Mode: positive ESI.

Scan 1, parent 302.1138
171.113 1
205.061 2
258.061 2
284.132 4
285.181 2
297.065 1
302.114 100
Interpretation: Best ion formula, uncertain: C15H16N3O4+. A better scan would help confirm this. CE 10.

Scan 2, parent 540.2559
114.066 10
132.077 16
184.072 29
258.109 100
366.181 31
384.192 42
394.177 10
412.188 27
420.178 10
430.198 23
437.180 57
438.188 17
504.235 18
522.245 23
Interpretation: Losses from the precursor: H2O to 522.245, 2 H2O to 504.235. Low-mass fragments fit 114.066 C4H8N3O+. CE 40.

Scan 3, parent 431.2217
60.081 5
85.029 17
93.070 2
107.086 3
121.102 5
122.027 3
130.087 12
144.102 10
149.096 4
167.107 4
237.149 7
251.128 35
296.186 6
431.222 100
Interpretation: Best ion formula, uncertain: C20H35N2O6S+. (p = 0.59). CE 25.
Assigned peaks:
- 60.081 C3H10N+
- 85.029 C4H5O2+
- 93.070 C7H9+
- 107.086 C8H11+
- 121.102 C9H13+
- 122.027 C3H8NO2S+
- 130.087 C6H12NO2+
- 144.102 C7H14NO2+
- 149.096 C10H13O+
- 167.107 C10H15O2+
- 237.149 C14H21O3+
- 251.128 C14H19O4+
- 296.186 C16H26NO4+
- 431.222 precursor

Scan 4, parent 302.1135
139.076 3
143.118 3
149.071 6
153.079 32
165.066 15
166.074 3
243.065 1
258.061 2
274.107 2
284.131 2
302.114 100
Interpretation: Ion C15H16N3O4+, likely [M+H]+ of C15H15N3O4; structure open. (p = 0.77). CE 20.
Assigned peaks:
- 139.076 C8H11O2+
- 149.071 C8H9N2O+
- 153.079 C8H11NO2+•
- 165.066 C8H9N2O2+
- 243.065 C14H11O4+ (CH5N3 lost)
- 302.114 precursor
Structure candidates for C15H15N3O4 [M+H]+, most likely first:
- Cc1ncc(CO)c(C=NNc2ccc(C(=O)O)cc2)c1O (0.53)
- Cc1ncc(CO)c(C=NN=Cc2ccc(O)c(O)c2)c1O (0.08)
- something else (0.39)

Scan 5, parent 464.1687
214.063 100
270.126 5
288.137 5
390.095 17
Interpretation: Tentative formulas, best first: C19H31NO10P+ (100% of fragment height); C24H25F3NO5+ (100% of fragment height); C24H27NNaO7+ (100% of fragment height). Assuming C19H31NO10P+: peaks explained: 390.095 C15H21NO9P+, 288.137 C13H23NO4P+, 270.126 C13H21NO3P+, 214.063 C9H13NO3P+. CE 30.

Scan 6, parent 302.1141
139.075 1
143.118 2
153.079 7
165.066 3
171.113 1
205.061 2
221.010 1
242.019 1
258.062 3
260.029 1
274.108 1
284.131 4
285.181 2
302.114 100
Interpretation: Best ion formula, uncertain: C15H16N3O4+. A better scan would help confirm this. CE 15.

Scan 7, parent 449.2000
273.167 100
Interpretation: Best ion formula, uncertain: C18H34NaO11+. (p = 0.66). CE 40.
Assigned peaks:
- 273.167 C12H26NaO5+

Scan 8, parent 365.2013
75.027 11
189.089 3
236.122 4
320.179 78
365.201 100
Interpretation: Losses from the precursor: CH3NO to 320.179. Tentative formulas, best first: C18H29N4O2S+ (77% of fragment height). CE 30.

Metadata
Study organism: Homo sapiens
Dataset: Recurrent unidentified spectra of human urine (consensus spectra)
